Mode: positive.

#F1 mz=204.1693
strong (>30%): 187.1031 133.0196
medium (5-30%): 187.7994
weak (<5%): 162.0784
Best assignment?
Ion formula C9H22N3O2+; adduct and structure open. This scan alone may not settle the call. Some main peaks are unassigned, so the spectrum may be mixed. Retention 7.0 min.

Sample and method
Sample origin: Mus musculus
Mass spectrometer: LTQ Orbitrap Velos Pro
Sample metadata: time: 1 days; method: lipidomics LC-MS/MS positive mode, LTQ Orbitrap Velos Pro; material: lung
Project: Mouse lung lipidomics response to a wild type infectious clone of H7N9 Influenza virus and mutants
